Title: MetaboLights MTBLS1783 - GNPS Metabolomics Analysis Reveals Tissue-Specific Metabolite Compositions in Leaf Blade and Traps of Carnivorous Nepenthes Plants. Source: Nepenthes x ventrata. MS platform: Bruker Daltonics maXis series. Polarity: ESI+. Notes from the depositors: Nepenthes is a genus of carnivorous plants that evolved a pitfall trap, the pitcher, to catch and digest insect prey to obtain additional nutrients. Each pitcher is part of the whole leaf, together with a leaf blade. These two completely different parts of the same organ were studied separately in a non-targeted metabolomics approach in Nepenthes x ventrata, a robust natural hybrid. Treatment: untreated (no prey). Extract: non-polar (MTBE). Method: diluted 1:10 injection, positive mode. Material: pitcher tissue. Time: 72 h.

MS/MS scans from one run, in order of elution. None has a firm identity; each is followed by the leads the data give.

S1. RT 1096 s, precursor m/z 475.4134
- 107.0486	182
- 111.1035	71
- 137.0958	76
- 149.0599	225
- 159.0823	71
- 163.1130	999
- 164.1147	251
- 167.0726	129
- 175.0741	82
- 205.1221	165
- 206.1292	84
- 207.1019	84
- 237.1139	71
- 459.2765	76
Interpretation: Best ion formula, uncertain: C31H55O3+.

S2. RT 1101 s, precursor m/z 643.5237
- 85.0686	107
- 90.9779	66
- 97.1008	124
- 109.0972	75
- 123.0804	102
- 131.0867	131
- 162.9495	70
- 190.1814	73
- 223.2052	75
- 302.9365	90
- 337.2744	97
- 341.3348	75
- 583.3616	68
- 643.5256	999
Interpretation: Best ion formula, uncertain: C39H72NaO5+.

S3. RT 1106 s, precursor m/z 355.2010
- 59.0611	61 [C2H7N2+]
- 84.0813	125 [C5H10N+]
- 86.0968	999 [C5H12N+]
- 88.9779	43
- 90.9750	45
- 91.0543	452 [C7H7+]
- 92.0582	72
- 220.9304	44
- 245.1868	46
- 247.1414	43
- 263.1395	66 [C14H19N2O3+ loss of C7H8]
- 264.1406	66
- 353.1891	46
- 355.2034	230 [C21H27N2O3+ precursor]
Interpretation: Best ion formula, uncertain: C21H27N2O3+. A better scan would help confirm this. Confidence 0.89.

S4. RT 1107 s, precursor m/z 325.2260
- 80.9719	87
- 84.0813	253 [C5H10N+]
- 86.0969	790 [C5H12N+]
- 91.0539	999 [C7H7+ benzyl/tropylium]
- 92.0587	115
- 98.9835	359
- 141.1144	113
- 163.0772	108
- 174.9917	74
- 191.0414	81
- 233.1633	373 [C14H21N2O+ loss of C7H8]
- 279.1171	46
- 308.1481	87
- 325.2303	373 [C21H29N2O+ precursor]
Interpretation: Likely Denatonium, CC[N+](CC)(CC(=O)Nc1c(C)cccc1C)Cc1ccccc1 (C21H29N2O, [M]+). Confidence 0.89.
Ranked candidates for C21H29N2O [M]+: 0.89 Denatonium, CC[N+](CC)(CC(=O)Nc1c(C)cccc1C)Cc1ccccc1; 0.11 something else

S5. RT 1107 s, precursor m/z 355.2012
- 57.0708	68 [C4H9+]
- 59.0610	125 [C2H7N2+]
- 78.0454	58
- 85.0650	60 [C5H9O+]
- 86.0963	999 [C5H12N+]
- 87.1013	85
- 91.0540	482 [C7H7+]
- 92.0568	60
- 97.1026	67
- 111.0449	64 [C6H7O2+]
- 139.0735	88
- 155.1408	51
- 248.1459	65
- 263.1363	102
Interpretation: Best ion formula, uncertain: C21H27N2O3+. A better scan would help confirm this. Confidence 0.89.

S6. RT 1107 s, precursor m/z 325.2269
- 80.9761	120
- 86.0980	682
- 87.1013	112
- 91.0532	999 [C7H7+ benzyl/tropylium]
- 92.0577	100
- 98.9828	307
- 104.9948	75
- 119.0832	92
- 137.0934	110
- 148.1105	82
- 181.0578	77
- 233.1660	487 [C14H21N2O+ loss of C7H8]
- 237.1480	70
- 325.2259	300 [C21H29N2O+ precursor]
Interpretation: Likely Denatonium, CC[N+](CC)(CC(=O)Nc1c(C)cccc1C)Cc1ccccc1 (C21H29N2O, [M]+). A better scan would help confirm this. Confidence 0.79.
Ranked candidates for C21H29N2O [M]+: 0.79 Denatonium, CC[N+](CC)(CC(=O)Nc1c(C)cccc1C)Cc1ccccc1; 0.21 something else

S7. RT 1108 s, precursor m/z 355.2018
- 83.0832	56
- 84.0811	124 [C5H10N+]
- 85.0684	47
- 86.0964	999 [C5H12N+]
- 87.0449	44 [C4H7O2+]
- 91.0541	633 [C7H7+]
- 95.0889	44
- 109.1027	48
- 113.0761	58
- 155.0716	69
- 193.1607	53
- 247.1431	90 [C14H19N2O2+ loss of C7H8O]
- 263.1371	156 [C14H19N2O3+ loss of C7H8]
- 355.2039	171 [C21H27N2O3+ precursor]
Interpretation: Best ion formula, uncertain: C21H27N2O3+. A better scan would help confirm this. Confidence 0.86.

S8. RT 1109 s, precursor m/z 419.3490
- 55.0535	104 [C4H7+]
- 57.0698	79 [C4H9+]
- 71.0869	201
- 80.9472	97
- 90.9771	90
- 97.1008	123 [C7H13+]
- 107.0491	999 [C7H7O+]
- 121.0289	110 [C7H5O2+]
- 121.0858	110 [C5H13O3+]
- 149.0236	370
- 149.0574	179
- 157.0839	84
- 196.9975	108
- 216.9219	110
Interpretation: The ion is C27H47O3+. A better scan would help confirm this. Confidence 0.93.
Ranked candidates for C27H46O3 [M+H]+: 0.12 octadecyl 3-(4-hydroxyphenyl)propanoate, CCCCCCCCCCCCCCCCCCOC(=O)CCc1ccc(O)cc1; 0.06 nonadecyl 2-(4-hydroxyphenyl)acetate, CCCCCCCCCCCCCCCCCCCOC(=O)Cc1ccc(O)cc1; 0.03 3-(4-hydroxyphenyl)propyl octadecanoate, CCCCCCCCCCCCCCCCCC(=O)OCCCc1ccc(O)cc1; 0.79 something else

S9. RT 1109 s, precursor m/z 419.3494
- 57.0693	93 [C4H9+]
- 59.0587	81
- 71.0850	180 [C5H11+]
- 71.0988	81
- 80.9468	109
- 83.0843	79 [C6H11+]
- 99.9331	89
- 107.0496	999 [C7H7O+]
- 135.0797	81 [C9H11O+]
- 149.0235	214
- 149.0575	151
- 161.0983	85
- 216.9245	79
- 241.1932	101
Interpretation: The ion is C27H47O3+. A better scan would help confirm this. Confidence 0.93.
Ranked candidates for C27H46O3 [M+H]+: 0.12 octadecyl 3-(4-hydroxyphenyl)propanoate, CCCCCCCCCCCCCCCCCCOC(=O)CCc1ccc(O)cc1; 0.06 nonadecyl 2-(4-hydroxyphenyl)acetate, CCCCCCCCCCCCCCCCCCCOC(=O)Cc1ccc(O)cc1; 0.03 3-(4-hydroxyphenyl)propyl octadecanoate, CCCCCCCCCCCCCCCCCC(=O)OCCCc1ccc(O)cc1; 0.79 something else

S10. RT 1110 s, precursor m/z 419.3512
- 57.0694	99 [C4H9+]
- 71.0844	267 [C5H11+]
- 85.1019	170 [C6H13+]
- 90.9779	72
- 97.0833	72
- 107.0496	999 [C7H7O+]
- 108.0504	84
- 121.0637	97 [C8H9O+]
- 122.0277	67
- 149.0271	65
- 149.0589	348 [C9H9O2+]
- 150.0641	108
- 157.0988	71
- 226.9471	65
Interpretation: C27H47O3+; most likely C27H46O3 as [M+H]+. No structure assigned. A better scan would help confirm this. Confidence 0.92.
Ranked candidates for C27H46O3 [M+H]+: 0.30 octadecyl 3-(4-hydroxyphenyl)propanoate, CCCCCCCCCCCCCCCCCCOC(=O)CCc1ccc(O)cc1; 0.03 3-(4-octadecoxyphenyl)propanoic acid, CCCCCCCCCCCCCCCCCCOc1ccc(CCC(=O)O)cc1; 0.67 something else

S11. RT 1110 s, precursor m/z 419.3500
- 57.0705	85 [C4H9+]
- 59.0612	42
- 71.0860	106 [C5H11+]
- 84.0442	52
- 85.1014	78 [C6H13+]
- 107.0489	999 [C7H7O+]
- 108.0511	71
- 149.0617	221
- 164.0162	40
- 167.0330	59
- 167.0689	64 [C9H11O3+]
- 216.9224	68
- 226.9519	45
- 277.1168	48
Interpretation: C27H47O3+; most likely C27H46O3 as [M+H]+. No structure assigned. A better scan would help confirm this. Confidence 0.92.
Ranked candidates for C27H46O3 [M+H]+: 0.30 octadecyl 3-(4-hydroxyphenyl)propanoate, CCCCCCCCCCCCCCCCCCOC(=O)CCc1ccc(O)cc1; 0.03 3-(4-octadecoxyphenyl)propanoic acid, CCCCCCCCCCCCCCCCCCOc1ccc(CCC(=O)O)cc1; 0.67 something else

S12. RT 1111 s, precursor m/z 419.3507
- 57.0698	74 [C4H9+]
- 71.0850	83 [C5H11+]
- 85.1022	50 [C6H13+]
- 90.9772	64
- 107.0494	999 [C7H7O+]
- 108.0515	130
- 121.0660	63
- 149.0239	58
- 149.0599	184 [C9H9O2+]
- 150.0648	34
- 167.0692	35
Interpretation: C27H47O3+; most likely C27H46O3 as [M+H]+. No structure assigned. Confidence 0.95.
Ranked candidates for C27H46O3 [M+H]+: 0.29 octadecyl 3-(4-hydroxyphenyl)propanoate, CCCCCCCCCCCCCCCCCCOC(=O)CCc1ccc(O)cc1; 0.71 something else

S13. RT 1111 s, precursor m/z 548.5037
- 85.1020	263 [C6H13+]
- 107.0487	965 [C7H7O+]
- 121.0658	124 [C8H9O+]
- 149.0597	999 [C9H9O2+]
- 150.0612	160
- 163.1123	272 [C11H15O+]
- 167.0697	839 [C9H11O3+]
- 205.1224	208 [C13H17O2+]
- 419.3506	767 [C27H47O3+ loss of C8H19N]
- 420.3569	115
- 421.3592	143
- 460.3935	129 [C30H52O3+•]
- 475.4120	234 [C31H55O3+ loss of C4H11N]
- 476.4170	170
Interpretation: [M+NH4]+ of C35H62O3; a weak lead is Irganox 1076, CCCCCCCCCCCCCCCCCCOC(=O)CCc1cc(C(C)(C)C)c(O)c(C(C)(C)C)c1 or something close to it. Confidence 0.69.
Ranked candidates for C35H62O3 [M+NH4]+: 0.69 Irganox 1076, CCCCCCCCCCCCCCCCCCOC(=O)CCc1cc(C(C)(C)C)c(O)c(C(C)(C)C)c1; 0.05 octadecyl 3-(2,3-ditert-butyl-4-hydroxyphenyl)propanoate, CCCCCCCCCCCCCCCCCCOC(=O)CCc1ccc(O)c(C(C)(C)C)c1C(C)(C)C; 0.26 something else

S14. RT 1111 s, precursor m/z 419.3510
- 57.0700	117 [C4H9+]
- 59.0619	30
- 71.0863	86 [C5H11+]
- 80.9466	41
- 85.1009	74 [C6H13+]
- 107.0489	999 [C7H7O+]
- 108.0528	78
- 149.0232	72
- 149.0595	257 [C9H9O2+]
- 150.0637	74
- 167.0686	78
Interpretation: C27H47O3+; most likely C27H46O3 as [M+H]+. No structure assigned. Likely class: Fatty Acyls. Confidence 0.96.
Ranked candidates for C27H46O3 [M+H]+: 0.29 octadecyl 3-(4-hydroxyphenyl)propanoate, CCCCCCCCCCCCCCCCCCOC(=O)CCc1ccc(O)cc1; 0.71 something else

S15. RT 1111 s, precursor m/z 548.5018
- 57.0691	202 [C4H9+]
- 89.0590	70
- 107.0489	999 [C7H7O+]
- 121.0623	69
- 142.1656	92
- 149.0604	709 [C9H9O2+]
- 150.0633	159
- 163.1073	133
- 167.0698	582 [C9H11O3+]
- 193.0136	67
- 205.1229	150 [C13H17O2+]
- 419.3498	350 [C27H47O3+ loss of C8H19N]
- 420.3584	181 [C27H48O3+•]
- 475.4172	318 [C31H55O3+ loss of C4H11N]
Interpretation: Likely Irganox 1076, CCCCCCCCCCCCCCCCCCOC(=O)CCc1cc(C(C)(C)C)c(O)c(C(C)(C)C)c1 or a close isomer (C35H62O3, [M+NH4]+). Confidence 0.70.
Ranked candidates for C35H62O3 [M+NH4]+: 0.70 Irganox 1076, CCCCCCCCCCCCCCCCCCOC(=O)CCc1cc(C(C)(C)C)c(O)c(C(C)(C)C)c1; 0.05 octadecyl 3-(2,3-ditert-butyl-4-hydroxyphenyl)propanoate, CCCCCCCCCCCCCCCCCCOC(=O)CCc1ccc(O)c(C(C)(C)C)c1C(C)(C)C; 0.25 something else

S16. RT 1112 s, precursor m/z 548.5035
- 57.0721	119
- 59.0611	52
- 107.0488	999 [C7H7O+]
- 108.0534	152
- 121.0641	56 [C8H9O+]
- 149.0595	682 [C9H9O2+]
- 163.1131	97
- 164.1140	91
- 167.0698	604 [C9H11O3+]
- 167.1001	65
- 168.0728	87
- 419.3486	377 [C27H47O3+ loss of C8H19N]
- 420.3522	123
- 475.4116	202 [C31H55O3+ loss of C4H11N]
Interpretation: Likely Irganox 1076, CCCCCCCCCCCCCCCCCCOC(=O)CCc1cc(C(C)(C)C)c(O)c(C(C)(C)C)c1 or a close isomer (C35H62O3, [M+NH4]+). Likely class: Fatty Acyls. Confidence 0.70.
Ranked candidates for C35H62O3 [M+NH4]+: 0.70 Irganox 1076, CCCCCCCCCCCCCCCCCCOC(=O)CCc1cc(C(C)(C)C)c(O)c(C(C)(C)C)c1; 0.05 octadecyl 3-(2,3-ditert-butyl-4-hydroxyphenyl)propanoate, CCCCCCCCCCCCCCCCCCOC(=O)CCc1ccc(O)c(C(C)(C)C)c1C(C)(C)C; 0.25 something else

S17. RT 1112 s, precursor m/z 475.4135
- 58.0732	51
- 59.0597	48
- 71.0859	69 [C5H11+]
- 107.0492	988 [C7H7O+]
- 121.0658	101 [C8H9O+]
- 123.1165	62 [C9H15+]
- 149.0594	999 [C9H9O2+]
- 150.0630	113
- 163.1131	189
- 164.1154	54
- 167.0696	285 [C9H11O3+]
- 205.1190	56
- 419.3640	51
- 456.7581	48
Interpretation: [M+H]+ of C31H54O3; a weak lead is octadecyl 3-(3-tert-butyl-4-hydroxyphenyl)propanoate, CCCCCCCCCCCCCCCCCCOC(=O)CCc1ccc(O)c(C(C)(C)C)c1 or something close to it. Confidence 0.50.
Ranked candidates for C31H54O3 [M+H]+: 0.50 octadecyl 3-(3-tert-butyl-4-hydroxyphenyl)propanoate, CCCCCCCCCCCCCCCCCCOC(=O)CCc1ccc(O)c(C(C)(C)C)c1; 0.04 tetradecyl 3-(3,5-ditert-butyl-4-hydroxyphenyl)propanoate, CCCCCCCCCCCCCCOC(=O)CCc1cc(C(C)(C)C)c(O)c(C(C)(C)C)c1; 0.46 something else

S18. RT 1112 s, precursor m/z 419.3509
- 57.0704	81 [C4H9+]
- 71.0858	90 [C5H11+]
- 85.1011	52 [C6H13+]
- 107.0494	999 [C7H7O+]
- 108.0531	52
- 121.0645	105 [C8H9O+]
- 149.0224	37
- 149.0603	255 [C9H9O2+]
- 150.0637	30
Interpretation: C27H47O3+; most likely C27H46O3 as [M+H]+. No structure assigned. Confidence 0.97.
Ranked candidates for C27H46O3 [M+H]+: 0.29 octadecyl 3-(4-hydroxyphenyl)propanoate, CCCCCCCCCCCCCCCCCCOC(=O)CCc1ccc(O)cc1; 0.71 something else

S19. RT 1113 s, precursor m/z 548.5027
- 57.0700	231 [C4H9+]
- 85.1000	79 [C6H13+]
- 107.0491	999 [C7H7O+]
- 107.0697	53 [C4H11O3+]
- 108.0525	78
- 149.0595	737 [C9H9O2+]
- 163.1115	447 [C11H15O+]
- 167.0703	594 [C9H11O3+]
- 168.0732	91
- 219.1744	82 [C15H23O+]
- 419.3537	535 [C27H47O3+ loss of C8H19N]
- 420.3560	107
- 475.4145	219 [C31H55O3+ loss of C4H11N]
- 477.4187	42
Interpretation: Likely Irganox 1076, CCCCCCCCCCCCCCCCCCOC(=O)CCc1cc(C(C)(C)C)c(O)c(C(C)(C)C)c1 or a close isomer (C35H62O3, [M+NH4]+). Likely class: Fatty Acyls. Confidence 0.71.
Ranked candidates for C35H62O3 [M+NH4]+: 0.71 Irganox 1076, CCCCCCCCCCCCCCCCCCOC(=O)CCc1cc(C(C)(C)C)c(O)c(C(C)(C)C)c1; 0.05 octadecyl 3-(2,3-ditert-butyl-4-hydroxyphenyl)propanoate, CCCCCCCCCCCCCCCCCCOC(=O)CCc1ccc(O)c(C(C)(C)C)c1C(C)(C)C; 0.24 something else

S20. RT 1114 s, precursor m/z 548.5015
- 57.0705	125 [C4H9+]
- 71.0864	58 [C5H11+]
- 107.0489	999 [C7H7O+]
- 108.0522	95
- 121.0636	54 [C8H9O+]
- 149.0596	622 [C9H9O2+]
- 150.0629	72
- 163.1116	232 [C11H15O+]
- 167.0706	505 [C9H11O3+]
- 205.1204	80 [C13H17O2+]
- 219.1759	79
- 419.3510	479 [C27H47O3+ loss of C8H19N]
- 420.3549	104
- 475.4145	186 [C31H55O3+ loss of C4H11N]
Interpretation: Likely Irganox 1076, CCCCCCCCCCCCCCCCCCOC(=O)CCc1cc(C(C)(C)C)c(O)c(C(C)(C)C)c1 or a close isomer (C35H62O3, [M+NH4]+). Confidence 0.72.
Ranked candidates for C35H62O3 [M+NH4]+: 0.72 Irganox 1076, CCCCCCCCCCCCCCCCCCOC(=O)CCc1cc(C(C)(C)C)c(O)c(C(C)(C)C)c1; 0.05 octadecyl 3-(2,3-ditert-butyl-4-hydroxyphenyl)propanoate, CCCCCCCCCCCCCCCCCCOC(=O)CCc1ccc(O)c(C(C)(C)C)c1C(C)(C)C; 0.23 something else

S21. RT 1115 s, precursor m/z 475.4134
- 57.0695	180 [C4H9+]
- 71.0856	66 [C5H11+]
- 107.0492	999 [C7H7O+]
- 108.0544	78
- 121.0649	85 [C8H9O+]
- 149.0596	914 [C9H9O2+]
- 150.0638	74
- 163.1121	323 [C11H15O+]
- 164.1142	55
- 167.0699	301 [C9H11O3+]
- 168.0743	45
- 205.1210	38
Interpretation: [M+H]+ of C31H54O3; a weak lead is octadecyl 3-(3-tert-butyl-4-hydroxyphenyl)propanoate, CCCCCCCCCCCCCCCCCCOC(=O)CCc1ccc(O)c(C(C)(C)C)c1 or something close to it. Confidence 0.51.
Ranked candidates for C31H54O3 [M+H]+: 0.51 octadecyl 3-(3-tert-butyl-4-hydroxyphenyl)propanoate, CCCCCCCCCCCCCCCCCCOC(=O)CCc1ccc(O)c(C(C)(C)C)c1; 0.04 tetradecyl 3-(3,5-ditert-butyl-4-hydroxyphenyl)propanoate, CCCCCCCCCCCCCCOC(=O)CCc1cc(C(C)(C)C)c(O)c(C(C)(C)C)c1; 0.45 something else

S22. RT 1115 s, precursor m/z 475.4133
- 57.0699	186 [C4H9+]
- 71.0854	39
- 85.1023	42 [C6H13+]
- 107.0490	999 [C7H7O+]
- 108.0517	88
- 149.0595	843 [C9H9O2+]
- 150.0626	64
- 163.1119	253 [C11H15O+]
- 167.0704	374 [C9H11O3+]
- 205.1220	31
Interpretation: [M+H]+ of C31H54O3; a weak lead is octadecyl 3-(3-tert-butyl-4-hydroxyphenyl)propanoate, CCCCCCCCCCCCCCCCCCOC(=O)CCc1ccc(O)c(C(C)(C)C)c1 or something close to it. Likely class: Fatty Acyls. Confidence 0.52.
Ranked candidates for C31H54O3 [M+H]+: 0.52 octadecyl 3-(3-tert-butyl-4-hydroxyphenyl)propanoate, CCCCCCCCCCCCCCCCCCOC(=O)CCc1ccc(O)c(C(C)(C)C)c1; 0.04 tetradecyl 3-(3,5-ditert-butyl-4-hydroxyphenyl)propanoate, CCCCCCCCCCCCCCOC(=O)CCc1cc(C(C)(C)C)c(O)c(C(C)(C)C)c1; 0.44 something else

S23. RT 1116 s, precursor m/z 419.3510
- 57.0703	129 [C4H9+]
- 71.0855	75 [C5H11+]
- 85.1016	41 [C6H13+]
- 107.0491	999 [C7H7O+]
- 108.0527	65
- 121.0650	41 [C8H9O+]
- 149.0596	236 [C9H9O2+]
- 167.0703	35
Interpretation: C27H47O3+; most likely C27H46O3 as [M+H]+. No structure assigned. Confidence 0.97.
Ranked candidates for C27H46O3 [M+H]+: 0.29 octadecyl 3-(4-hydroxyphenyl)propanoate, CCCCCCCCCCCCCCCCCCOC(=O)CCc1ccc(O)cc1; 0.71 something else

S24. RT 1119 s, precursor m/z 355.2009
- 57.0361	42
- 58.0652	51 [C3H8N+]
- 86.0963	999 [C5H12N+]
- 90.9782	42
- 91.0536	507 [C7H7+]
- 92.0583	35
- 112.0769	35
- 115.0380	40
- 160.0350	36
- 239.1267	32
- 247.1495	59 [C19H19+ loss of C2H8N2O3]
- 263.1352	41
- 264.1417	36
- 355.1989	140 [C21H27N2O3+ precursor]
Interpretation: Best ion formula, uncertain: C21H27N2O3+. A better scan would help confirm this. Confidence 0.90.

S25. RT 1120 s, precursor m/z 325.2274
- 80.9723	95
- 86.0953	896 [C5H12N+]
- 87.1105	58
- 91.0539	999 [C7H7+ benzyl/tropylium]
- 98.9843	533
- 107.0504	74
- 120.0779	64
- 161.0927	61
- 174.9918	138
- 176.1096	64
- 233.1657	336 [C14H21N2O+ loss of C7H8]
- 234.1686	93
- 236.1113	68
- 325.2272	162 [C21H29N2O+ precursor]
Interpretation: Likely Denatonium, CC[N+](CC)(CC(=O)Nc1c(C)cccc1C)Cc1ccccc1 (C21H29N2O, [M]+). Confidence 0.88.
Ranked candidates for C21H29N2O [M]+: 0.88 Denatonium, CC[N+](CC)(CC(=O)Nc1c(C)cccc1C)Cc1ccccc1; 0.12 something else

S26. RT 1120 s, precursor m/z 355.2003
- 73.0462	72
- 84.0796	164 [C5H10N+]
- 86.0960	999 [C5H12N+]
- 87.0967	95
- 91.0538	783 [C7H7+]
- 112.1125	96 [C7H14N+]
- 119.0186	75
- 160.0756	82 [C10H10NO+ loss of C11H17NO2]
- 178.0869	78 [C10H12NO2+ loss of C11H15NO]
- 193.1186	57
- 247.1419	59 [C14H19N2O2+ loss of C7H8O]
- 263.1356	244
- 280.1074	54
- 355.2002	129 [C21H27N2O3+ precursor]
Interpretation: Best ion formula, uncertain: C21H27N2O3+. A better scan would help confirm this. Confidence 0.90.

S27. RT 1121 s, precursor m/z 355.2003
- 59.0612	88 [C2H7N2+]
- 84.0808	125 [C5H10N+]
- 86.0966	999 [C5H12N+]
- 87.0994	83
- 91.0537	454 [C7H7+]
- 92.0572	60
- 103.0573	53
- 107.0873	47
- 112.0755	116 [C6H10NO+]
- 160.0730	60
- 169.0860	58 [C9H13O3+ loss of C12H14N2]
- 187.1187	57
- 353.1584	48
- 355.1988	123 [C21H27N2O3+ precursor]
Interpretation: Best ion formula, uncertain: C21H27N2O3+. A better scan would help confirm this. Confidence 0.88.

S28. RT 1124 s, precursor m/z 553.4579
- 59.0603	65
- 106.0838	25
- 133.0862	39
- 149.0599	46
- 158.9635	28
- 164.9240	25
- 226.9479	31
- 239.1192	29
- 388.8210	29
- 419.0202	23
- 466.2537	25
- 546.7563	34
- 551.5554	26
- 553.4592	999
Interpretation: Best ion formula, uncertain: C35H62NaO3+. Another ion of the same compound would help confirm this.

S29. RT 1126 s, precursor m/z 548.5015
- 57.0704	149 [C4H9+]
- 85.1011	58 [C6H13+]
- 107.0495	999 [C7H7O+]
- 121.0645	72 [C8H9O+]
- 149.0593	672 [C9H9O2+]
- 150.0622	89
- 163.1127	199 [C11H15O+]
- 164.1141	58
- 167.0709	319 [C9H11O3+]
- 168.0748	45
- 219.1740	68 [C15H23O+]
- 419.3525	374 [C27H47O3+ loss of C8H19N]
- 475.4152	222 [C31H55O3+ loss of C4H11N]
- 476.4142	85
Interpretation: Likely Irganox 1076, CCCCCCCCCCCCCCCCCCOC(=O)CCc1cc(C(C)(C)C)c(O)c(C(C)(C)C)c1 or a close isomer (C35H62O3, [M+NH4]+). Confidence 0.71.
Ranked candidates for C35H62O3 [M+NH4]+: 0.71 Irganox 1076, CCCCCCCCCCCCCCCCCCOC(=O)CCc1cc(C(C)(C)C)c(O)c(C(C)(C)C)c1; 0.05 octadecyl 3-(2,3-ditert-butyl-4-hydroxyphenyl)propanoate, CCCCCCCCCCCCCCCCCCOC(=O)CCc1ccc(O)c(C(C)(C)C)c1C(C)(C)C; 0.24 something else
